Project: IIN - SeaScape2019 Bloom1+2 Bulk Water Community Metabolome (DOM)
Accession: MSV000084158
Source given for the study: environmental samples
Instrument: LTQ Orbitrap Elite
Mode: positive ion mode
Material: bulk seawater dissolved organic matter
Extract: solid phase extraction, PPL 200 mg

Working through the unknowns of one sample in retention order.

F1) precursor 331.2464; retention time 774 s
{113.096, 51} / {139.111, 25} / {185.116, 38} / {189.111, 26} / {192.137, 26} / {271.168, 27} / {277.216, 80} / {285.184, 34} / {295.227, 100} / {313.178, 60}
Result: Tentative composition C18H35O5+. Estimated probability 0.87.
Assigned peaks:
  m/z 295.227 C18H31O3+ (loss of 2 H2O)
  m/z 277.216 C18H29O2+ (loss of 3 H2O)
  m/z 189.111 C9H17O4+
  m/z 185.116 C10H17O3+
  m/z 139.111 C9H15O+
  m/z 113.096 C7H13O+

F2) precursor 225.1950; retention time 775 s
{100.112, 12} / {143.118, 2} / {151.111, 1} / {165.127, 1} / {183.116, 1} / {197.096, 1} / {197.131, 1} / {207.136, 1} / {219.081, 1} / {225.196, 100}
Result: [M+H]+ of C13H24N2O, probably Dicyclohexylurea, O=C(NC1CCCCC1)NC1CCCCC1. Likely class: Organic carbonic acids and derivatives. Estimated probability 0.84.
Possible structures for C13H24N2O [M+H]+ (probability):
  Dicyclohexylurea, O=C(NC1CCCCC1)NC1CCCCC1 (0.84)
  something else (0.16)
Assigned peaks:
  m/z 225.196 C13H25N2O+ precursor
  m/z 165.127 C11H17O+ (loss of C2H8N2)
  m/z 151.111 C10H15O+ (loss of C3H10N2)
  m/z 143.118 C7H15N2O+ (loss of C6H10)
  m/z 100.112 C6H14N+

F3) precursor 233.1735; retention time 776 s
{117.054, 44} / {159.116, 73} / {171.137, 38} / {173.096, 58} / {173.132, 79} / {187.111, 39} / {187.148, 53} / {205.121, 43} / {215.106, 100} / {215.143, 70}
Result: Composition C12H25O4+; not identified further. A better scan would help confirm this.
